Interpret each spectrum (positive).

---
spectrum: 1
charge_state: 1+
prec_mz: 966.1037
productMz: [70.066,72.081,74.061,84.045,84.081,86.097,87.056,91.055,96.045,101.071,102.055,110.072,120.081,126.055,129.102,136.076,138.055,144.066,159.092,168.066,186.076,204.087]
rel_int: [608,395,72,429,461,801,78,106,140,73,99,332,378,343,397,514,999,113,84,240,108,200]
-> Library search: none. No formula scored well. Fragments with one fitting formula: 159.092 C10H11N2+, 144.066 C6H10NO3+, 129.102 C6H13N2O+, 126.055 C6H8NO2+, 120.081 C8H10N+, 110.072 C5H8N3+, 102.055 C4H8NO2+, 101.071 C4H9N2O+, 96.045 C5H6NO+, 91.055 C7H7+, 87.056 C3H7N2O+, 86.097 C5H12N+, 84.081 C5H10N+, 84.045 C4H6NO+, 74.061 C3H8NO+, 72.081 C4H10N+, 70.066 C4H8N+. RT 25.9 min.

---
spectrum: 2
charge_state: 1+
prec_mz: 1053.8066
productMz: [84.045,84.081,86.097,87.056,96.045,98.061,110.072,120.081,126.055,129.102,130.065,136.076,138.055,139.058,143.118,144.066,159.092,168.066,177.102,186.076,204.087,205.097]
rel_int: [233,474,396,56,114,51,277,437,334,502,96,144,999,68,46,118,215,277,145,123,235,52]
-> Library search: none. No formula scored well. Fragments with one fitting formula: 159.092 C10H11N2+, 144.066 C6H10NO3+, 130.065 C9H8N+, 129.102 C6H13N2O+, 126.055 C6H8NO2+, 120.081 C8H10N+, 110.072 C5H8N3+, 98.061 C5H8NO+, 96.045 C5H6NO+, 87.056 C3H7N2O+, 86.097 C5H12N+, 84.081 C5H10N+, 84.045 C4H6NO+. RT 22.9 min.

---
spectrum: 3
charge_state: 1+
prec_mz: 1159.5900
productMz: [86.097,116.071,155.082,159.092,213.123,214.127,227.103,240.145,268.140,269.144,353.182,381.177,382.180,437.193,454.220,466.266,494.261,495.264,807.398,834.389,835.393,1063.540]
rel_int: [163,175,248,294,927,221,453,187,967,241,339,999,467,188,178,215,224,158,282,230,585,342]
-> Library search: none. No formula scored well. Fragments with one fitting formula: 159.092 C10H11N2+, 116.071 C5H10NO2+, 86.097 C5H12N+. RT 16.2 min.

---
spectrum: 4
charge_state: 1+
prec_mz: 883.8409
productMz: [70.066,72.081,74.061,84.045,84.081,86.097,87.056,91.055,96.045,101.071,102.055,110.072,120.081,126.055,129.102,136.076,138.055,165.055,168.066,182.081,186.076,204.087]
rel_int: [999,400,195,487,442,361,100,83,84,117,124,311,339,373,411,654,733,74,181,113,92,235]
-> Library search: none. No formula scored well. Fragments with one fitting formula: 129.102 C6H13N2O+, 126.055 C6H8NO2+, 120.081 C8H10N+, 110.072 C5H8N3+, 102.055 C4H8NO2+, 101.071 C4H9N2O+, 96.045 C5H6NO+, 91.055 C7H7+, 87.056 C3H7N2O+, 86.097 C5H12N+, 84.081 C5H10N+, 84.045 C4H6NO+, 74.061 C3H8NO+, 72.081 C4H10N+, 70.066 C4H8N+. RT 19.2 min.

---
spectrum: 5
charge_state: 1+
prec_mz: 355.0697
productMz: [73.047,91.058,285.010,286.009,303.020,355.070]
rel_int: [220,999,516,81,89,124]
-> Likely siloxane background ion. Estimated probability 0.95. RT 18.2 min.

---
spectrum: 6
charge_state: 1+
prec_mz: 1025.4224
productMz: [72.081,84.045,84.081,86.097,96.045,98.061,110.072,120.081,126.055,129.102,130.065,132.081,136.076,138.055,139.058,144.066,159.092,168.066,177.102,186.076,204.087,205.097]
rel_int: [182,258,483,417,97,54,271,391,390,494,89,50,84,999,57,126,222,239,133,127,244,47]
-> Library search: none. No formula scored well. Fragments with one fitting formula: 159.092 C10H11N2+, 144.066 C6H10NO3+, 130.065 C9H8N+, 129.102 C6H13N2O+, 126.055 C6H8NO2+, 120.081 C8H10N+, 110.072 C5H8N3+, 98.061 C5H8NO+, 96.045 C5H6NO+, 86.097 C5H12N+, 84.081 C5H10N+, 84.045 C4H6NO+, 72.081 C4H10N+. RT 22.8 min.

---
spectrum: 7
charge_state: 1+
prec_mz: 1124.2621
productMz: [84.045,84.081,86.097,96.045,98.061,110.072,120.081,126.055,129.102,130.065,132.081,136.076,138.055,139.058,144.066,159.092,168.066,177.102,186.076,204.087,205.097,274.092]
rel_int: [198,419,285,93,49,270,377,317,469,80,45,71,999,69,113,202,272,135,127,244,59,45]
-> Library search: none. No formula scored well. Fragments with one fitting formula: 159.092 C10H11N2+, 144.066 C6H10NO3+, 130.065 C9H8N+, 129.102 C6H13N2O+, 126.055 C6H8NO2+, 120.081 C8H10N+, 110.072 C5H8N3+, 96.045 C5H6NO+, 86.097 C5H12N+, 84.081 C5H10N+, 84.045 C4H6NO+. RT 22.8 min.

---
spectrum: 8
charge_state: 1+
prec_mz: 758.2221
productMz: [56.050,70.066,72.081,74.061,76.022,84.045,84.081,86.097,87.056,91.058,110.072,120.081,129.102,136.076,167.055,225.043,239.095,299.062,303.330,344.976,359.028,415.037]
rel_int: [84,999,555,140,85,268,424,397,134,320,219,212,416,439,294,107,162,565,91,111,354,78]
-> Likely siloxane background ion. A better scan would help confirm this. Estimated probability 0.93. RT 18.1 min.

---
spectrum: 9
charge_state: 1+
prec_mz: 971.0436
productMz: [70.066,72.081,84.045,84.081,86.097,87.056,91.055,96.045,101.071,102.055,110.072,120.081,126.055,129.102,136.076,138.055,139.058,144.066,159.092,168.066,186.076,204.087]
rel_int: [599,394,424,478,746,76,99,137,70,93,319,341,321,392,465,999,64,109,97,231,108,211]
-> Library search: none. No formula scored well. Fragments with one fitting formula: 159.092 C10H11N2+, 144.066 C6H10NO3+, 129.102 C6H13N2O+, 126.055 C6H8NO2+, 120.081 C8H10N+, 110.072 C5H8N3+, 102.055 C4H8NO2+, 101.071 C4H9N2O+, 96.045 C5H6NO+, 91.055 C7H7+, 87.056 C3H7N2O+, 86.097 C5H12N+, 84.081 C5H10N+, 84.045 C4H6NO+, 72.081 C4H10N+, 70.066 C4H8N+. RT 25.9 min.

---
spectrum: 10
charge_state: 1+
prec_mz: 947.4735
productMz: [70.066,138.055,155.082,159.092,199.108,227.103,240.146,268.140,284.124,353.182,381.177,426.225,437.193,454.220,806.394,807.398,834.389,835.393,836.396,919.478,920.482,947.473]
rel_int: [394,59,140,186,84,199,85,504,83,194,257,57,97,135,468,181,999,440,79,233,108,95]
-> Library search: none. No formula scored well. Fragments with one fitting formula: 159.092 C10H11N2+, 70.066 C4H8N+. RT 16.6 min.

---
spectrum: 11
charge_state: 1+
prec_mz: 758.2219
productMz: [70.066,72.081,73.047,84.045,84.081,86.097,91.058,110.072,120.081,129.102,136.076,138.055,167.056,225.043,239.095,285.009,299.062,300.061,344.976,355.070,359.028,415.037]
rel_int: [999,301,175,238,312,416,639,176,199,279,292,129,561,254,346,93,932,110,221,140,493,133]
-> Likely siloxane background ion. Estimated probability 0.95. RT 17.2 min.

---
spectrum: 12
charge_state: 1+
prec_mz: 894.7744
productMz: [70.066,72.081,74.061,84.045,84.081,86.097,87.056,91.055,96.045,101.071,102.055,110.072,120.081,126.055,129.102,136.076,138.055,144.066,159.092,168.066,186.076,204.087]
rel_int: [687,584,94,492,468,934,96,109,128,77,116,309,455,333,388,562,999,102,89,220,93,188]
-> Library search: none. No formula scored well. Fragments with one fitting formula: 159.092 C10H11N2+, 144.066 C6H10NO3+, 129.102 C6H13N2O+, 126.055 C6H8NO2+, 120.081 C8H10N+, 110.072 C5H8N3+, 102.055 C4H8NO2+, 101.071 C4H9N2O+, 96.045 C5H6NO+, 91.055 C7H7+, 87.056 C3H7N2O+, 86.097 C5H12N+, 84.081 C5H10N+, 84.045 C4H6NO+, 74.061 C3H8NO+, 72.081 C4H10N+, 70.066 C4H8N+. RT 25.7 min.

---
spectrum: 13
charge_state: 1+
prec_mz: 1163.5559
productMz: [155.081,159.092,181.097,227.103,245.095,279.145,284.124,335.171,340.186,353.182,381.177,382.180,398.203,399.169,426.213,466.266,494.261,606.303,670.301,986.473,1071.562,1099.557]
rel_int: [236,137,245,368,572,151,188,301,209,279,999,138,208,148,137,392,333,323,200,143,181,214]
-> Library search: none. No formula scored well. Fragments with one fitting formula: 159.092 C10H11N2+. RT 15.1 min.

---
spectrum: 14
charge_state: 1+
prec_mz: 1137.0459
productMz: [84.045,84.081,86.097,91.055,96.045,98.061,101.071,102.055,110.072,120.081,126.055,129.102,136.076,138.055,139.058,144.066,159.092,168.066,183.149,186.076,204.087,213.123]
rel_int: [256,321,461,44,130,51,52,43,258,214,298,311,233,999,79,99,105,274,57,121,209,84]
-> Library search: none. No formula scored well. Fragments with one fitting formula: 159.092 C10H11N2+, 144.066 C6H10NO3+, 129.102 C6H13N2O+, 126.055 C6H8NO2+, 120.081 C8H10N+, 110.072 C5H8N3+, 101.071 C4H9N2O+, 98.061 C5H8NO+, 96.045 C5H6NO+, 86.097 C5H12N+, 84.081 C5H10N+, 84.045 C4H6NO+. RT 25.4 min.

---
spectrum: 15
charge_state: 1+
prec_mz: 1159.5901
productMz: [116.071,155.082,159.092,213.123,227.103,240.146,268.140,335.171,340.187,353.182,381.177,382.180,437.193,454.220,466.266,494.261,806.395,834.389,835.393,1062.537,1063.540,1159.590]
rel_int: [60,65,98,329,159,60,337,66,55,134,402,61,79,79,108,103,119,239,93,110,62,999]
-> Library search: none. No formula scored well. Fragments with one fitting formula: 159.092 C10H11N2+, 116.071 C5H10NO2+. RT 15.4 min.

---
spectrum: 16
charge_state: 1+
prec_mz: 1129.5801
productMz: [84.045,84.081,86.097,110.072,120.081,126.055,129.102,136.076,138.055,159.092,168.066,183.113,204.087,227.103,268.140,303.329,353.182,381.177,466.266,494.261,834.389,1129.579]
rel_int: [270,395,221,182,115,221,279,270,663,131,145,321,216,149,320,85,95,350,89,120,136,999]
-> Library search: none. No formula scored well. Fragments with one fitting formula: 159.092 C10H11N2+, 129.102 C6H13N2O+, 126.055 C6H8NO2+, 120.081 C8H10N+, 110.072 C5H8N3+, 86.097 C5H12N+, 84.081 C5H10N+, 84.045 C4H6NO+. RT 18.2 min.

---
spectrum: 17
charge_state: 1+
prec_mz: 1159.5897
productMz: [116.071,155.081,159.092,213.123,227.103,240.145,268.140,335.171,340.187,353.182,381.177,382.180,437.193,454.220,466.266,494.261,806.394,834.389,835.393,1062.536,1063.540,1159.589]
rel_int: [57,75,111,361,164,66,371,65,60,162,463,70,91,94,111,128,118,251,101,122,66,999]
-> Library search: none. No formula scored well. Fragments with one fitting formula: 159.092 C10H11N2+, 116.071 C5H10NO2+. RT 17.0 min.

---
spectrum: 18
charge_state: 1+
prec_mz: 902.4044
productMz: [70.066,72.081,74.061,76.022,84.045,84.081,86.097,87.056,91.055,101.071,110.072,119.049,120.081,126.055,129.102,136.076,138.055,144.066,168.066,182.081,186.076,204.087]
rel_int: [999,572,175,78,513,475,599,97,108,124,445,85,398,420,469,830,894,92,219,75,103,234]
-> Ion formula probably C44H56N9O12+. Estimated probability 0.57. RT 19.5 min.
Fragment ions: 204.087 C8H14NO5+; 186.076 C8H12NO4+; 182.081 C9H12NO3+; 168.066 C8H10NO3+; 144.066 C6H10NO3+; 138.055 C7H8NO2+; 136.076 C8H10NO+; 129.102 C6H13N2O+; 126.055 C6H8NO2+; 120.081 C8H10N+; 119.049 C8H7O+; 110.072 C5H8N3+; 101.071 C4H9N2O+; 91.055 C7H7+; 87.056 C3H7N2O+; 86.097 C5H12N+; 84.081 C5H10N+; 84.045 C4H6NO+; 74.061 C3H8NO+; 72.081 C4H10N+; 70.066 C4H8N+

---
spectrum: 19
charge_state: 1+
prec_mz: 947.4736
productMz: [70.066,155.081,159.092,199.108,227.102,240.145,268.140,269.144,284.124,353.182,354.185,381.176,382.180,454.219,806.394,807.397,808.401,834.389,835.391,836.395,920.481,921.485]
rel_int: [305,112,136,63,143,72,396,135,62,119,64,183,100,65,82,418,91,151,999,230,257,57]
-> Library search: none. No formula scored well. Fragments with one fitting formula: 159.092 C10H11N2+, 70.066 C4H8N+. RT 15.0 min.

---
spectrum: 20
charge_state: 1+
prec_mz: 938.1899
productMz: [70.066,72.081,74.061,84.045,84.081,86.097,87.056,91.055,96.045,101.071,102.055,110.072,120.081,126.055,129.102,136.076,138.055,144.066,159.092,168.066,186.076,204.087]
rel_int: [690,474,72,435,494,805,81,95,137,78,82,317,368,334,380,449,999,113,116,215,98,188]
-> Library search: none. No formula scored well. Fragments with one fitting formula: 159.092 C10H11N2+, 144.066 C6H10NO3+, 126.055 C6H8NO2+, 120.081 C8H10N+, 110.072 C5H8N3+, 102.055 C4H8NO2+, 101.071 C4H9N2O+, 96.045 C5H6NO+, 91.055 C7H7+, 87.056 C3H7N2O+, 86.097 C5H12N+, 84.081 C5H10N+, 84.045 C4H6NO+, 74.061 C3H8NO+, 72.081 C4H10N+, 70.066 C4H8N+. RT 25.5 min.

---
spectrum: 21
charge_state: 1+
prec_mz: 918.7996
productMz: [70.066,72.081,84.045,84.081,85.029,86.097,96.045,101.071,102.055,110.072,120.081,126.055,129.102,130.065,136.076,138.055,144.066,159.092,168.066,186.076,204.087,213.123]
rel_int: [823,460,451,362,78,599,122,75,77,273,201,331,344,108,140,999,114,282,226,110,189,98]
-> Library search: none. No formula scored well. Fragments with one fitting formula: 159.092 C10H11N2+, 144.066 C6H10NO3+, 130.065 C9H8N+, 129.102 C6H13N2O+, 126.055 C6H8NO2+, 120.081 C8H10N+, 110.072 C5H8N3+, 102.055 C4H8NO2+, 101.071 C4H9N2O+, 96.045 C5H6NO+, 86.097 C5H12N+, 85.029 C4H5O2+, 84.081 C5H10N+, 84.045 C4H6NO+, 72.081 C4H10N+, 70.066 C4H8N+. RT 24.5 min.

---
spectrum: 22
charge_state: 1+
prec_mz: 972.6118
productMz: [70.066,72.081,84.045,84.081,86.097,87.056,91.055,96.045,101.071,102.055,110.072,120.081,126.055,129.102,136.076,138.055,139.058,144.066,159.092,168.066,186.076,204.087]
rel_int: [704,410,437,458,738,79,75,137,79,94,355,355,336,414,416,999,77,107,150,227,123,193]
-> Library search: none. No formula scored well. Fragments with one fitting formula: 159.092 C10H11N2+, 144.066 C6H10NO3+, 120.081 C8H10N+, 110.072 C5H8N3+, 102.055 C4H8NO2+, 101.071 C4H9N2O+, 96.045 C5H6NO+, 91.055 C7H7+, 87.056 C3H7N2O+, 86.097 C5H12N+, 84.081 C5H10N+, 84.045 C4H6NO+, 72.081 C4H10N+, 70.066 C4H8N+. RT 25.5 min.

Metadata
Sample origin: Vipera
Acquired on: Q Exactive HF
Preparation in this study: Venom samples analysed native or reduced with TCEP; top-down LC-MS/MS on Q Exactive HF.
Treatment: reduced with TCEP
Material: venom
Data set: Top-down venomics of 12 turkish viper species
Tags: Venom, Top-down proteomics, Top-down venomics
Accession: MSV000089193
